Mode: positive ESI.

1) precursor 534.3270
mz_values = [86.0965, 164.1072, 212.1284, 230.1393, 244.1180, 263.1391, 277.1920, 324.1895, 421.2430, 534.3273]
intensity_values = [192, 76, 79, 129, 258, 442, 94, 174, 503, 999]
ann = ["C5H12N+", "C10H14NO+", "C11H18NO3+", "", "", "", "", "", "", "C25H45N5NaO6+ precursor"]
Annotation: C25H45N5NaO6+; most likely C25H45N5O6 as [M+Na]+. No structure assigned. A better scan would help confirm this. tR 183 s.

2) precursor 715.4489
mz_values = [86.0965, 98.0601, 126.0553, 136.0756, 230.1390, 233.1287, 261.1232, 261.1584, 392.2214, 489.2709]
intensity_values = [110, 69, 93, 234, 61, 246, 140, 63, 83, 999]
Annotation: Fragments with one fitting formula: 126.0553 C6H8NO2+, 86.0965 C5H12N+. tR 186 s.

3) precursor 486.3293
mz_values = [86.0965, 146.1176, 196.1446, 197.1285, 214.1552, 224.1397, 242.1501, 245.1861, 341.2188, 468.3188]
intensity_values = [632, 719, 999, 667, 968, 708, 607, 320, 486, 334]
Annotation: Losses from the precursor: H2O to 468.3188. Fragments with one fitting formula: 86.0965 C5H12N+. Tentative formulas, best first: C26H45N3NaO4+, score 0.08. tR 184 s.

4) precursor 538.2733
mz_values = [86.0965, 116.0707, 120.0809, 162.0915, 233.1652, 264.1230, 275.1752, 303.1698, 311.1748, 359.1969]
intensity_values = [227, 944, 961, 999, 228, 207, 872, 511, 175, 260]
ann = ["C5H12N+", "C5H10NO2+", "C8H10N+", "C10H12NO+", "C14H21N2O+", "C14H18NO4+", "C16H23N2O2+", "C17H23N2O3+", "C19H23N2O2+", "C20H27N2O4+"]
Annotation: C26H40N3O9+; most likely C26H39N3O9 as [M+H]+. No structure assigned. Likely class: Carboxylic acids and derivatives. tR 183 s.
Ranked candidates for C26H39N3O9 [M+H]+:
  CC(C)CC(NC(=O)C(Cc1ccccc1)NCC(=O)C(O)C(O)C(O)CO)C(=O)N1CCCC1C(=O)O (in silico) 0.12
  CC(C)CC(NC(=O)C(Cc1ccccc1)NC1OC(CO)C(O)C(O)C1O)C(=O)N1CCCC1C(=O)O (in silico) 0.03
  other 0.85

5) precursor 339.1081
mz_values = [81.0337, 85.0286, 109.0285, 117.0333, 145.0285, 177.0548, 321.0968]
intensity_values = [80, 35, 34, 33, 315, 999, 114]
ann = ["C5H5O+", "", "", "", "C9H5O2+", "C10H9O3+", "C16H17O7+"]
Annotation: Tentatively HY-N2723, COc1cc(C=CC(=O)OCC2OC(O)C(O)C(O)C2O)ccc1O or a related isomer (C16H20O9, [M+H-H2O]+). Likely class: Cinnamic acids and derivatives. tR 182 s.
Ranked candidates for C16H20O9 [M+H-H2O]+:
  HY-N2723, COc1cc(C=CC(=O)OCC2OC(O)C(O)C(O)C2O)ccc1O 0.19
  Feruloyl Hexoside, COc1cc(C=CC(=O)OC2OC(CO)C(O)C(O)C2O)ccc1O 0.14
  other 0.67

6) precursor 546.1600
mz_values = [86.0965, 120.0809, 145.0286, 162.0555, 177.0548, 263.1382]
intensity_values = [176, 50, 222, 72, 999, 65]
ann = ["C5H12N+", "C8H10N+", "C9H5O2+", "C9H8NO2+", "C10H9O3+", ""]
Annotation: Tentative composition C26H28NO12+. tR 182 s.

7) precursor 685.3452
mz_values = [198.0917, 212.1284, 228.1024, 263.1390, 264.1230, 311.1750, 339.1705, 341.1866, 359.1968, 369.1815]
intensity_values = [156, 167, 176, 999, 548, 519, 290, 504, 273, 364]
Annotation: Unknown. tR 184 s.

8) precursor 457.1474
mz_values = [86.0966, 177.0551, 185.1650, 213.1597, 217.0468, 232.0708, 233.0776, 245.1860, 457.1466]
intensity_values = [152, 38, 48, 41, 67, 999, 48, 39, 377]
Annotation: Fragments with one fitting formula: 86.0966 C5H12N+. tR 181 s.

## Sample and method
Species: Zea mays
Instrument: Q-Exactive
Preparation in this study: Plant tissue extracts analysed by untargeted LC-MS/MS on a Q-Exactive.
Treatment: uninoculated control
Material: seed
Time: time point T4
Study: Corn Time Laps II
